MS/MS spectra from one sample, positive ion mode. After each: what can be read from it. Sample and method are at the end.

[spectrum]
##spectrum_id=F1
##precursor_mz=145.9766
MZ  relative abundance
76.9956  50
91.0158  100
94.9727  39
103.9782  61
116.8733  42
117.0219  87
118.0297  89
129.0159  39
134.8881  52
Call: Likely inorganic or metal-containing ion. This scan alone may not settle the call. Retention time: 1.1 min.

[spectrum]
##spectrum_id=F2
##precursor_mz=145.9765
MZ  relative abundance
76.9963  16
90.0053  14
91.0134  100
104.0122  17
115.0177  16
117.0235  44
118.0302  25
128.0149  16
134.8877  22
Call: Likely inorganic or metal-containing ion. This scan alone may not settle the call. Retention time: 1.1 min.

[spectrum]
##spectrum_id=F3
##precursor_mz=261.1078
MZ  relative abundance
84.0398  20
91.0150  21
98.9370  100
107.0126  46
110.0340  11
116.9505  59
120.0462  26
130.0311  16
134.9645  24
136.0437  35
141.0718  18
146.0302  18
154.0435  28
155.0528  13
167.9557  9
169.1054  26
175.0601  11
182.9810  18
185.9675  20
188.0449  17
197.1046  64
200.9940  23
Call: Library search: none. No formula scored well. Retention time: 1.1 min.

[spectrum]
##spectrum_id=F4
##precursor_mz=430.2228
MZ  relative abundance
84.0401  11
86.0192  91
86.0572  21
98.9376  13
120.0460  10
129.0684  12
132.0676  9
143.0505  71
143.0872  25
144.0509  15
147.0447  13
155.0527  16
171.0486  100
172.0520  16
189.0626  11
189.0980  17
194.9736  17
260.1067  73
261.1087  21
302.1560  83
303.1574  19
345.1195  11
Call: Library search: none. No formula scored well. Retention time: 1.2 min.

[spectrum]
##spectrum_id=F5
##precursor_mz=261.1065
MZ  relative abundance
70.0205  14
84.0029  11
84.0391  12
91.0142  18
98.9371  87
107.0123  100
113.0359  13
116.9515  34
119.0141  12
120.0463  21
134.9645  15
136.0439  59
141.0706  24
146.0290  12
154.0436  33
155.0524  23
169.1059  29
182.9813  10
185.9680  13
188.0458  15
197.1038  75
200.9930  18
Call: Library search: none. No formula scored well. Low-mass fragments fit 141.0706 C11H9+. Retention time: 1.2 min.

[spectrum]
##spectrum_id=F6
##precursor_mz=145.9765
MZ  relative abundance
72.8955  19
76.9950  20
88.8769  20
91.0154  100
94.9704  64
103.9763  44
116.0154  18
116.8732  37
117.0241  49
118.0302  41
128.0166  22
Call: Likely inorganic or metal-containing ion. This scan alone may not settle the call. Retention time: 1.1 min.

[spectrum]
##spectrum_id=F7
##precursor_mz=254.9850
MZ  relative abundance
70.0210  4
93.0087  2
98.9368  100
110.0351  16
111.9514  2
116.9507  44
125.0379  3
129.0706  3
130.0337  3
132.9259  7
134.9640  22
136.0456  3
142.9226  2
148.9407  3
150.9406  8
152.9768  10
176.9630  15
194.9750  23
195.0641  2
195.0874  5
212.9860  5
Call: Likely inorganic or metal-containing ion. Retention time: 1.1 min.

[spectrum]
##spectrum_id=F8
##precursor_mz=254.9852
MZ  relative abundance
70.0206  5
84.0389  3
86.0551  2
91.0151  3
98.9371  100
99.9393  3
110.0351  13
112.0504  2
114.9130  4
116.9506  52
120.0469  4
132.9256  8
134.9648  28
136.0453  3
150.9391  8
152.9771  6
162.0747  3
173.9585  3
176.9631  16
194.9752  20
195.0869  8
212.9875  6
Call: Likely inorganic or metal-containing ion. Retention time: 1.1 min.

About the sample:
Species: Paenibacillus
MS platform: impact HD
This injection: medium: BHI; material: bacterial culture extract; treatment: coffee extract; time: 96 h
Project: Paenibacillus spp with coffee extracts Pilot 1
